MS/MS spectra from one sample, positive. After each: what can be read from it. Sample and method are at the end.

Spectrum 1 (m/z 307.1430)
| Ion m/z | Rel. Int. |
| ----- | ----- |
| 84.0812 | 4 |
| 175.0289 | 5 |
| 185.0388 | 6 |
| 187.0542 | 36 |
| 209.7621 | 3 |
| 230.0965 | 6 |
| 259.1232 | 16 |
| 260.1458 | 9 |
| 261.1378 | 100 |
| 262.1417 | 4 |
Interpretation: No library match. Candidate ion formulas, none certain: C19H19N2O2+ 0.76; C11H23N4O4S+ 0.13. Top candidate: [M+H]+ of C19H18N2O2. Under C19H19N2O2+: main product ions: 261.1378 C18H17N2+, 259.1232 C18H15N2+, 230.0965 C17H12N+. Losses from the precursor: CH2O2 to 261.1378. RT = 729 s

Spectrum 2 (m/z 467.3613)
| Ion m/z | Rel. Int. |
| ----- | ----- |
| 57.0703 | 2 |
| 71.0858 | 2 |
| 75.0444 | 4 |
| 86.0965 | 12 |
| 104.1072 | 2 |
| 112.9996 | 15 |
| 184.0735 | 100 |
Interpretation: A weak lead: LSM 18:0;O2, C23H51N2O5P, [M+H]+. Estimated probability 0.55. RT = 519 s.
Fragment ions: 75.0444 = C3H7O2+ | 86.0965 = C5H12N+ | 112.9996 = CH6O4P+ | 184.0735 = C5H15NO4P+

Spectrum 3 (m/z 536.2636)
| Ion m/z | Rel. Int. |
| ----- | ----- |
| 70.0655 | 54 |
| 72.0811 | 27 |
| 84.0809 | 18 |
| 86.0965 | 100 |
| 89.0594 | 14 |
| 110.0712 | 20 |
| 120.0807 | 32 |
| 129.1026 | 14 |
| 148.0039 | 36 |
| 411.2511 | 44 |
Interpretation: C26H43NNaO7S+; most likely C26H43NO7S as [M+Na]+. No structure assigned. Likely class: Steroids and steroid derivatives. Another ion of the same compound would help confirm this. Estimated probability 0.85. RT = 213 s.
Fragment ions: 70.0655 = C4H8N+ | 72.0811 = C4H10N+ | 84.0809 = C5H10N+ | 86.0965 = C5H12N+ | 120.0807 = C8H10N+ | 411.2511 = C24H36NaO4+

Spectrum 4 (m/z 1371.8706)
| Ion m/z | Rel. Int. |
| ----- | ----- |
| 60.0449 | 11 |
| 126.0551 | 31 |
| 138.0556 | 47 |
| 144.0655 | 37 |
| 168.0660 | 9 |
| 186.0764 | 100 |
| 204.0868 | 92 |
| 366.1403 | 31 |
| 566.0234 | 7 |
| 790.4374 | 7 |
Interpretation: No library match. Formula: undetermined. Small ions: 168.0660 C8H10NO3+, 144.0655 C6H10NO3+, 138.0556 C7H8NO2+, 126.0551 C6H8NO2+, 60.0449 C2H6NO+. RT = 710 s

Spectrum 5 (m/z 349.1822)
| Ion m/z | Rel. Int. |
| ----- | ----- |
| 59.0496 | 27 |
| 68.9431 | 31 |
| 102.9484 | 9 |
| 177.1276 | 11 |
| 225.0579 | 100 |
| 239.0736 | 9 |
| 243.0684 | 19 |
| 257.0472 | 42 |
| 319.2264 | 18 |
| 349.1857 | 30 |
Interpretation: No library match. Formula: undetermined. Small ions: 59.0496 C3H7O+. RT = 503 s

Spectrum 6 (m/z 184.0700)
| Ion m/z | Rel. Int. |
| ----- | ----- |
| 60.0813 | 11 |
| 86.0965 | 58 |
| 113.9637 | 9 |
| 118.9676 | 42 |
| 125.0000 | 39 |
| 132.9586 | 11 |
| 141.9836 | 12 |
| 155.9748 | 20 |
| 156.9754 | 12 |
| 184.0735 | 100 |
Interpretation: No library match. Formula: undetermined. Small ions: 60.0813 C3H10N+. RT = 549 s

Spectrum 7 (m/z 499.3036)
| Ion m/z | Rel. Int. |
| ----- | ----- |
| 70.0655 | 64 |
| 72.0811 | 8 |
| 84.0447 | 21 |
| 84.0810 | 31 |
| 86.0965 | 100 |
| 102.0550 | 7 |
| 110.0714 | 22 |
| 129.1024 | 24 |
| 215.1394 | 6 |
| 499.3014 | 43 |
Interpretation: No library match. Formula: undetermined. Small ions: 129.1024 C6H13N2O+, 110.0714 C5H8N3+, 102.0550 C4H8NO2+, 86.0965 C5H12N+, 84.0810 C5H10N+, 84.0447 C4H6NO+, 72.0811 C4H10N+, 70.0655 C4H8N+. RT = 295 s

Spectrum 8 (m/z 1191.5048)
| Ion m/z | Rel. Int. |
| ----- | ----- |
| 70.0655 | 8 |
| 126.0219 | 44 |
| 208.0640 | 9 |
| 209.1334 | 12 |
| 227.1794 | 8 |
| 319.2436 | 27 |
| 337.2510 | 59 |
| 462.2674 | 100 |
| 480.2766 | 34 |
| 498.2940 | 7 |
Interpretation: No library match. Formula: undetermined. Small ions: 70.0655 C4H8N+. RT = 220 s

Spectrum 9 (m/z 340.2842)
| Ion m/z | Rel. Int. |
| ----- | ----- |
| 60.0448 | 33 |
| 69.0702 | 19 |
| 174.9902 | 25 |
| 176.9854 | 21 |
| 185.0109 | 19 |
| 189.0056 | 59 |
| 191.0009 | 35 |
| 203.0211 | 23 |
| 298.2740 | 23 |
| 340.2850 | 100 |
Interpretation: Tentative composition C20H38NO3+. RT = 503 s

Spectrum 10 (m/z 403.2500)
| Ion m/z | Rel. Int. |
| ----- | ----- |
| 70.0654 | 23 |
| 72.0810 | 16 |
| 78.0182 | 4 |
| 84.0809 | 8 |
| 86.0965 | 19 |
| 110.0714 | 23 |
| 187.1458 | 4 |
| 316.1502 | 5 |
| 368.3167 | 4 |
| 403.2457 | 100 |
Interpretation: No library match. Formula: undetermined. Small ions: 110.0714 C5H8N3+, 86.0965 C5H12N+, 84.0809 C5H10N+, 72.0810 C4H10N+, 70.0654 C4H8N+. RT = 271 s

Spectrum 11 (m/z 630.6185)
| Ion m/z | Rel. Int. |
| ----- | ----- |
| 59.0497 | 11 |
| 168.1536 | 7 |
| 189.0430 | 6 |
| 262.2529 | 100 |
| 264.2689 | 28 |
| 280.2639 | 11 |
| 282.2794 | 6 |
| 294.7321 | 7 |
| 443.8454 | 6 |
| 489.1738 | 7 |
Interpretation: A weak lead: Cer 42:2;O2, C42H81NO3, [M+H-H2O]+. Estimated probability 0.62. RT = 515 s.
Fragment ions: 59.0497 = C3H7O+ | 262.2529 = C18H32N+ | 264.2689 = C18H34N+ | 280.2639 = C18H34NO+ | 282.2794 = C18H36NO+

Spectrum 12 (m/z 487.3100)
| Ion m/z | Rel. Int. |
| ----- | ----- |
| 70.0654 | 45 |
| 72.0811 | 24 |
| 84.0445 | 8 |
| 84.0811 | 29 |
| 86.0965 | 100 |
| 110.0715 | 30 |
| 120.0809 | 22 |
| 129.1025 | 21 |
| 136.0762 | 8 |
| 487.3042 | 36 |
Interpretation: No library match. Candidate ion formulas, none certain: C27H43N4O2S+ 0.09. Small ions: 136.0762 C8H10NO+, 129.1025 C6H13N2O+, 120.0809 C8H10N+, 110.0715 C5H8N3+, 86.0965 C5H12N+, 84.0811 C5H10N+, 84.0445 C4H6NO+, 72.0811 C4H10N+, 70.0654 C4H8N+. RT = 262 s

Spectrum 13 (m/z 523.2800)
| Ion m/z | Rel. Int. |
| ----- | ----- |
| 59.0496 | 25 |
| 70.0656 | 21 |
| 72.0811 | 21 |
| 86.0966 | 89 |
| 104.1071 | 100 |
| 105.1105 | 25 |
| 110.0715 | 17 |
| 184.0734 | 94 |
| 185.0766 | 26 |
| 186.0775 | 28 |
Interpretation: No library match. Formula: undetermined. Small ions: 104.1071 C5H14NO+, 86.0966 C5H12N+, 72.0811 C4H10N+, 70.0656 C4H8N+, 59.0496 C3H7O+. RT = 365 s

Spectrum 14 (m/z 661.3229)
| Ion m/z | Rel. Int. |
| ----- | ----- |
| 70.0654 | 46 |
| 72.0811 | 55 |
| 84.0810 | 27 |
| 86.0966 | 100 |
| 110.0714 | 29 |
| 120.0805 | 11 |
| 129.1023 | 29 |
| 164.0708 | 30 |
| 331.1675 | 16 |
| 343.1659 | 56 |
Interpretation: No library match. Formula: undetermined. Small ions: 129.1023 C6H13N2O+, 120.0805 C8H10N+, 110.0714 C5H8N3+, 86.0966 C5H12N+, 84.0810 C5H10N+, 72.0811 C4H10N+, 70.0654 C4H8N+. RT = 285 s

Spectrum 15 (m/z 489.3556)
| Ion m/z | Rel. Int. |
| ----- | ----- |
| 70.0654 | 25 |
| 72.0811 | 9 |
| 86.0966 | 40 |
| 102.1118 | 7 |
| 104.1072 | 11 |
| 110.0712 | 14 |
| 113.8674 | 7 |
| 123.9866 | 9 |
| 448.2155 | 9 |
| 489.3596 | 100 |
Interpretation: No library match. Formula: undetermined. Small ions: 110.0712 C5H8N3+, 104.1072 C5H14NO+, 86.0966 C5H12N+, 72.0811 C4H10N+, 70.0654 C4H8N+. RT = 322 s

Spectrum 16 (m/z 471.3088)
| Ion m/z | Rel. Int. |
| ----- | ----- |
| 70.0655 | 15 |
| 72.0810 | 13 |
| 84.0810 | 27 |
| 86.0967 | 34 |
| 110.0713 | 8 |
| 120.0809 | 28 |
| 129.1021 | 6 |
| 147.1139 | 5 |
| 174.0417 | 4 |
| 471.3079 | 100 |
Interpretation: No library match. Formula: undetermined. Small ions: 120.0809 C8H10N+, 110.0713 C5H8N3+, 86.0967 C5H12N+, 84.0810 C5H10N+, 72.0810 C4H10N+, 70.0655 C4H8N+. RT = 267 s

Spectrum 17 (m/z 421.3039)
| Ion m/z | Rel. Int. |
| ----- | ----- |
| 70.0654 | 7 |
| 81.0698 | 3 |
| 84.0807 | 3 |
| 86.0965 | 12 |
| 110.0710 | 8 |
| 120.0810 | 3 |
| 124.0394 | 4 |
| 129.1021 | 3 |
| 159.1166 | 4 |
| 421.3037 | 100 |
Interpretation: C22H42N2NaO4+; most likely C22H42N2O4 as [M+Na]+. No structure assigned. Another ion of the same compound would help confirm this. Estimated probability 0.81. RT = 272 s.
Fragment ions: 70.0654 = C4H8N+ | 81.0698 = C6H9+ | 84.0807 = C5H10N+ | 86.0965 = C5H12N+ | 120.0810 = C8H10N+ | 124.0394 = C6H6NO2+ | 129.1021 = C6H13N2O+ | 159.1166 = C12H15+ | 421.3037 = C22H42N2NaO4+ (precursor)

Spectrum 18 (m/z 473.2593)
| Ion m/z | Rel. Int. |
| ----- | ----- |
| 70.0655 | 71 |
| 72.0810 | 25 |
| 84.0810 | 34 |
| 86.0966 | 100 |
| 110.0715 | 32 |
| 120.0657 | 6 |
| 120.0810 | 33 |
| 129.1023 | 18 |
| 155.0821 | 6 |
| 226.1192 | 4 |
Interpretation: Tentative composition C21H37N4O8+. Estimated probability 0.69. RT = 245 s.
Fragment ions: 70.0655 = C4H8N+ | 72.0810 = C4H10N+ | 84.0810 = C5H10N+ | 86.0966 = C5H12N+ | 110.0715 = C5H8N3+ | 120.0657 = C4H10NO3+ | 120.0810 = C8H10N+ | 129.1023 = C6H13N2O+ | 155.0821 = C7H11N2O2+ | 226.1192 = C10H16N3O3+

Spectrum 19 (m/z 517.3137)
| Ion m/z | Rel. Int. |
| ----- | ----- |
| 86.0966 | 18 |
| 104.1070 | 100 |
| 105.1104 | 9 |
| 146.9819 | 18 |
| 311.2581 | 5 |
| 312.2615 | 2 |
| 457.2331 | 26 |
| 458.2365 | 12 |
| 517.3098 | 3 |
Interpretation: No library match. Formula: undetermined. Small ions: 104.1070 C5H14NO+, 86.0966 C5H12N+. RT = 349 s

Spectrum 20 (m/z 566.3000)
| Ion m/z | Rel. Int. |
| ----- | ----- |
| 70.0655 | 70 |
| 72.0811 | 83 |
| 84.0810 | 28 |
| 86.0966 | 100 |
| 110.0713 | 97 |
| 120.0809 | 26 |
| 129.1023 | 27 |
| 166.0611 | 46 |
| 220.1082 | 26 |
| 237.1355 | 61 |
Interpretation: Tentative composition C26H41N6O8+. The selected precursor is its M+1 isotope peak. Estimated probability 0.52. RT = 146 s

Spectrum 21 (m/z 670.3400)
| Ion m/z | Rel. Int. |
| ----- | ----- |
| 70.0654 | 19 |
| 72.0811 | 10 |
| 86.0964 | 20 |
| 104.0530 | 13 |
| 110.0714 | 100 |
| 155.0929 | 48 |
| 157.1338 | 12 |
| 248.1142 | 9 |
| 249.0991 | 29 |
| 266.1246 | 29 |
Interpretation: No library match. Formula: undetermined. Small ions: 157.1338 C8H17N2O+, 155.0929 C6H11N4O+, 110.0714 C5H8N3+, 86.0964 C5H12N+, 72.0811 C4H10N+, 70.0654 C4H8N+. RT = 139 s

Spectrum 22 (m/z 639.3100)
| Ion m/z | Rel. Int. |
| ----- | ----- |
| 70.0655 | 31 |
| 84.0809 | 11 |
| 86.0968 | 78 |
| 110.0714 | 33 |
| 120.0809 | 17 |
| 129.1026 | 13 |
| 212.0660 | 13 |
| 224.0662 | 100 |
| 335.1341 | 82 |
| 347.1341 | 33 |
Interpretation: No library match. Formula: undetermined. Small ions: 129.1026 C6H13N2O+, 120.0809 C8H10N+, 110.0714 C5H8N3+, 86.0968 C5H12N+, 84.0809 C5H10N+, 70.0655 C4H8N+. RT = 308 s

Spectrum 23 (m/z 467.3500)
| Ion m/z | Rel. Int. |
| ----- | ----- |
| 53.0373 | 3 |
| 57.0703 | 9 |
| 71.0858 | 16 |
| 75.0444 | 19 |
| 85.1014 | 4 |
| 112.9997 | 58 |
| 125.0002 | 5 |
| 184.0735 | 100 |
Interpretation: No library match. Candidate ion formulas, none certain: C24H52O6P+ 0.60. Top candidate: [M+H]+ of C24H51O6P. Under C24H52O6P+: fragments: 125.0002 C2H6O4P+, 112.9997 CH6O4P+, 85.1014 C6H13+, 75.0444 C3H7O2+, 71.0858 C5H11+, 57.0703 C4H9+. RT = 535 s

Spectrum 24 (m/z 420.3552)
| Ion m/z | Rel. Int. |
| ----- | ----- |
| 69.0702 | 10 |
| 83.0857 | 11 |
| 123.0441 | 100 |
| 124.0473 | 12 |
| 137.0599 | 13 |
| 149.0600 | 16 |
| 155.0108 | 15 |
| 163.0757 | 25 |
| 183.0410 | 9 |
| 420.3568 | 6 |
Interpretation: Ion formula C27H47O3+; adduct and structure open. The selected precursor is its M+1 isotope peak. Estimated probability 0.94. RT = 436 s

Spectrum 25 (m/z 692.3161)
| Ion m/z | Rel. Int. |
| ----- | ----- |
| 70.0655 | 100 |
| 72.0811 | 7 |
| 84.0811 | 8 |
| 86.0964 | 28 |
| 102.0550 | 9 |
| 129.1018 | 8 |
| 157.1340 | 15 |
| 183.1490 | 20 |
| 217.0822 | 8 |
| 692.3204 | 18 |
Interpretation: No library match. Formula: undetermined. Small ions: 157.1340 C8H17N2O+, 102.0550 C4H8NO2+, 86.0964 C5H12N+, 84.0811 C5H10N+, 72.0811 C4H10N+, 70.0655 C4H8N+. RT = 145 s

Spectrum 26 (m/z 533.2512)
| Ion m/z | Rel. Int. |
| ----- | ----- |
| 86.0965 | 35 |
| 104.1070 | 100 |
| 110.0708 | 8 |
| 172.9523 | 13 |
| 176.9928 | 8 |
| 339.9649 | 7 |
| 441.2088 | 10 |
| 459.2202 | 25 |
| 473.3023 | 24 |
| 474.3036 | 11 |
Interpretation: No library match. Formula: undetermined. Small ions: 110.0708 C5H8N3+, 104.1070 C5H14NO+, 86.0965 C5H12N+. RT = 424 s

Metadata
Species: Mus musculus
Acquired on: Q Exactive
Extract: methanol-water (1:1)
Method: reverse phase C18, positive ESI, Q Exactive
Title: ABX 3D Mouse Plates 1-16
